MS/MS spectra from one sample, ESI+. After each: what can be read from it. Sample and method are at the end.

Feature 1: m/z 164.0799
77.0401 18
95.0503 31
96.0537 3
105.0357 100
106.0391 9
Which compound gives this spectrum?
Composition C10H11O2+; not identified further. What was isolated is the M+1 isotope of that ion. Confidence 0.94. RT 4.4 min.

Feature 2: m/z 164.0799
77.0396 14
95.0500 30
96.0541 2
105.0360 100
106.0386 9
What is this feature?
Composition C10H11O2+; not identified further. What was isolated is the M+1 isotope of that ion. Confidence 0.94. RT 4.5 min.

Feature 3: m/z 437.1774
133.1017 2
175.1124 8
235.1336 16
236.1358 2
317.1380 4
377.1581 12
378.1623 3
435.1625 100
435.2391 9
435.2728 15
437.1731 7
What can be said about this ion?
Likely formula C20H30O9 ([M+Na]+, ion C20H30NaO9+). RT 4.8 min.

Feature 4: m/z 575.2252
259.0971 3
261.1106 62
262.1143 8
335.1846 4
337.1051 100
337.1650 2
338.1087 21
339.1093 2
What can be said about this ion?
Best ion formula, uncertain: C31H36NaO9+. Confidence 0.60. RT 4.7 min.
Assigned peaks: 261.1106 C13H18NaO4+; 337.1051 C18H18NaO5+

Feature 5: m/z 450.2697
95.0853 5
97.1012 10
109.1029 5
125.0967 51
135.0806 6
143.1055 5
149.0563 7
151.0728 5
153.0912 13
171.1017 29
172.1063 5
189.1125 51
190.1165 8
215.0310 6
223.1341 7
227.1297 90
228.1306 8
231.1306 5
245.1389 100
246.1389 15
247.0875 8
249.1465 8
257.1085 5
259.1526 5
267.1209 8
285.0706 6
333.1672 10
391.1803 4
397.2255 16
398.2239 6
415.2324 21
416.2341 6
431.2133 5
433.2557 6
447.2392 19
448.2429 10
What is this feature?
Best ion formula, uncertain: C21H40NO9+. RT 4.8 min.
Assigned peaks: 95.0853 C7H11+; 97.1012 C7H13+; 109.1029 C8H13+; 125.0967 C8H13O+; 135.0806 C9H11O+; 153.0912 C9H13O2+; 171.1017 C9H15O3+; 189.1125 C9H17O4+; 223.1341 C13H19O3+; 227.1297 C12H19O4+; 245.1389 C12H21O5+; 397.2255 C21H33O7+; 398.2239 C20H32NO7+; 415.2324 C21H35O8+

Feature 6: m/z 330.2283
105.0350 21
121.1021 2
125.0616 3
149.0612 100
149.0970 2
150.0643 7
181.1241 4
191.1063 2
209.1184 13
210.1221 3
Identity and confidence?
Likely formula C17H28O5 ([M+NH4]+, ion C17H32NO5+). This scan alone may not settle the call. Confidence 0.76. RT 4.4 min.
Assigned peaks: 105.0350 C7H5O+; 149.0612 C9H9O2+

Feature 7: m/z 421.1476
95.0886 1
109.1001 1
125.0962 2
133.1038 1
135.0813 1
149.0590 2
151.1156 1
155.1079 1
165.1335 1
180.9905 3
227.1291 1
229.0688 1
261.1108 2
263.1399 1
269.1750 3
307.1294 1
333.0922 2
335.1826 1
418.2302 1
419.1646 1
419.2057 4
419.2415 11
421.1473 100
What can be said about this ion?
Best ion formula, uncertain: C19H26NaO9+. This scan alone may not settle the call. RT 4.5 min.

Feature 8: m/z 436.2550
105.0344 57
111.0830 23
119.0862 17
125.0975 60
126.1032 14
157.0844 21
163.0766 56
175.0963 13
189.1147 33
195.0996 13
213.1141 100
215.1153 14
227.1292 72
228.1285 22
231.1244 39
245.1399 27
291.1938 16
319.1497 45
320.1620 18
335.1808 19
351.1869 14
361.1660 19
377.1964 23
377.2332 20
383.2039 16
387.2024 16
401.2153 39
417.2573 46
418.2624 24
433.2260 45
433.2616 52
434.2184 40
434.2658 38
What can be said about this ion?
Best ion formula, uncertain: C20H38NO9+. RT 4.7 min.
Assigned peaks: 105.0344 C7H5O+; 111.0830 C7H11O+; 119.0862 C9H11+; 125.0975 C8H13O+; 163.0766 C10H11O2+; 175.0963 C8H15O4+; 189.1147 C9H17O4+; 213.1141 C11H17O4+; 227.1292 C12H19O4+; 231.1244 C11H19O5+; 245.1399 C12H21O5+; 387.2024 C19H31O8+; 401.2153 C20H33O8+

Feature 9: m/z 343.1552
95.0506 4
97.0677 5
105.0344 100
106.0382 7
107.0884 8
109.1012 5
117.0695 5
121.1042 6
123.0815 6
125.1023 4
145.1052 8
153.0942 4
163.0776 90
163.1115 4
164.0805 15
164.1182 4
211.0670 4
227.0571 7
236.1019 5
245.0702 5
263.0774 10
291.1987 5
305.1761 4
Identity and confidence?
Composition C20H23O5+; not identified further. This scan alone may not settle the call. Confidence 0.95. RT 4.9 min.
Assigned peaks: 95.0506 C6H7O+; 105.0344 C7H5O+; 109.1012 C8H13+; 117.0695 C9H9+; 123.0815 C8H11O+; 163.0776 C10H11O2+

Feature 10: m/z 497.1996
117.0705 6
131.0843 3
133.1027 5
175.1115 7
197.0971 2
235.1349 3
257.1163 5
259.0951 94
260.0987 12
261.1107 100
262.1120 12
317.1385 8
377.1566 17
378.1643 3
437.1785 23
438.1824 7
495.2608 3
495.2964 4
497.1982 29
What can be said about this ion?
Likely formula C22H34O11 ([M+Na]+, ion C22H34NaO11+). This scan alone may not settle the call. Confidence 0.91. RT 4.8 min.
Assigned peaks: 117.0705 C9H9+; 133.1027 C10H13+; 261.1107 C13H18NaO4+; 317.1385 C16H22NaO5+; 377.1566 C18H26NaO7+; 437.1785 C20H30NaO9+; 497.1982 C22H34NaO11+ precursor

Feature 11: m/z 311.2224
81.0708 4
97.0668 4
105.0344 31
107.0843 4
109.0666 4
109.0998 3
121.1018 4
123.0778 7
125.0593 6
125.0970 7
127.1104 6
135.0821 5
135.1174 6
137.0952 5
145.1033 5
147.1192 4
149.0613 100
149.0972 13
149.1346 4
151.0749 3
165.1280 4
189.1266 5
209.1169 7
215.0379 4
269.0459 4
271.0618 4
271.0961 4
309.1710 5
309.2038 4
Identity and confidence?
Composition C18H31O4+; not identified further. This scan alone may not settle the call. Confidence 0.91. RT 4.4 min.
Assigned peaks: 97.0668 C6H9O+; 105.0344 C7H5O+; 109.0666 C7H9O+; 125.0593 C7H9O2+; 125.0970 C8H13O+; 135.0821 C9H11O+; 135.1174 C10H15+; 137.0952 C9H13O+; 145.1033 C11H13+; 149.0613 C9H9O2+; 149.0972 C10H13O+; 209.1169 C12H17O3+

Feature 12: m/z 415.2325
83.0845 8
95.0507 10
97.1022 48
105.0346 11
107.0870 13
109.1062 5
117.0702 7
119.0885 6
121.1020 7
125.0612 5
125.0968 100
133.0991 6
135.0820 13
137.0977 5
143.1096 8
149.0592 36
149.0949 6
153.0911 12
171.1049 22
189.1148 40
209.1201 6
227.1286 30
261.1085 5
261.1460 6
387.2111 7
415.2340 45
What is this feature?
Composition C21H35O8+; not identified further. This scan alone may not settle the call. Confidence 0.92. RT 4.8 min.
Assigned peaks: 83.0845 C6H11+; 95.0507 C6H7O+; 97.1022 C7H13+; 105.0346 C7H5O+; 107.0870 C8H11+; 117.0702 C9H9+; 121.1020 C9H13+; 125.0612 C7H9O2+; 125.0968 C8H13O+; 135.0820 C9H11O+; 137.0977 C9H13O+; 149.0592 C9H9O2+; 153.0911 C9H13O2+; 189.1148 C9H17O4+; 209.1201 C12H17O3+; 227.1286 C12H19O4+; 415.2340 C21H35O8+ precursor

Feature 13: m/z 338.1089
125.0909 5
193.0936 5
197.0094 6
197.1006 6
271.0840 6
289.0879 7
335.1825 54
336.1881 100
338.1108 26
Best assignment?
Best ion formula, uncertain: C18H18NaO5+. What was isolated is the M+1 isotope of that ion. RT 4.3 min.

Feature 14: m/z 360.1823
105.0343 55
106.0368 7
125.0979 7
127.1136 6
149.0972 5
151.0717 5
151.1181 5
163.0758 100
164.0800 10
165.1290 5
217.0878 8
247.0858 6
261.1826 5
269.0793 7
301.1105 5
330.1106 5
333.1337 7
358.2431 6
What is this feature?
[M+NH4]+ of C20H22O5; best candidate, uncertain: Di(propylene glycol) dibenzoate, CC(COCC(C)OC(=O)c1ccccc1)OC(=O)c1ccccc1. Likely class: Benzene and substituted derivatives. Confidence 0.60. RT 4.3 min.
Assigned peaks: 105.0343 C7H5O+; 125.0979 C8H13O+; 127.1136 C8H15O+; 149.0972 C10H13O+; 163.0758 C10H11O2+; 165.1290 C11H17O+; 217.0878 C13H13O3+; 301.1105 C17H17O5+
Possible structures for C20H22O5 [M+NH4]+ (probability): Di(propylene glycol) dibenzoate, CC(COCC(C)OC(=O)c1ccccc1)OC(=O)c1ccccc1 (60%); 2-(2-benzoyloxypropoxy)propyl benzoate, CC(COC(=O)c1ccccc1)OCC(C)OC(=O)c1ccccc1 (14%); 2-(1-benzoyloxypropan-2-yloxy)propyl benzoate, CC(COC(=O)c1ccccc1)OC(C)COC(=O)c1ccccc1 (6%); 3-(3-benzoyloxypropoxy)propyl benzoate, O=C(OCCCOCCCOC(=O)c1ccccc1)c1ccccc1 (4%); not listed (16%)

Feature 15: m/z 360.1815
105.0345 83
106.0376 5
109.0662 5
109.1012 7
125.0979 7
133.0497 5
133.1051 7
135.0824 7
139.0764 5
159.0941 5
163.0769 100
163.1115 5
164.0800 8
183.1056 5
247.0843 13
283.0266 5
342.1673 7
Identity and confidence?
[M+NH4]+ of C20H22O5; best candidate, uncertain: Di(propylene glycol) dibenzoate, CC(COCC(C)OC(=O)c1ccccc1)OC(=O)c1ccccc1. Likely class: Benzene and substituted derivatives. Confidence 0.60. RT 4.2 min.
Assigned peaks: 105.0345 C7H5O+; 109.0662 C7H9O+; 109.1012 C8H13+; 125.0979 C8H13O+; 133.0497 C5H9O4+; 135.0824 C9H11O+; 139.0764 C8H11O2+; 163.0769 C10H11O2+; 163.1115 C11H15O+
Possible structures for C20H22O5 [M+NH4]+ (probability): Di(propylene glycol) dibenzoate, CC(COCC(C)OC(=O)c1ccccc1)OC(=O)c1ccccc1 (60%); 2-(2-benzoyloxypropoxy)propyl benzoate, CC(COC(=O)c1ccccc1)OCC(C)OC(=O)c1ccccc1 (14%); 2-(1-benzoyloxypropan-2-yloxy)propyl benzoate, CC(COC(=O)c1ccccc1)OC(C)COC(=O)c1ccccc1 (6%); 3-(3-benzoyloxypropoxy)propyl benzoate, O=C(OCCCOCCCOC(=O)c1ccccc1)c1ccccc1 (4%); not listed (16%)

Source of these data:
Sample origin: Homo sapiens
MS platform: maXis
Preparation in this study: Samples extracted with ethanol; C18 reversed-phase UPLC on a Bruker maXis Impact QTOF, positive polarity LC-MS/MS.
Method: C18 RP-UPLC maXis Impact positive mode
Material: skin swab
Clinical group: healthy late preterm infant
Tags: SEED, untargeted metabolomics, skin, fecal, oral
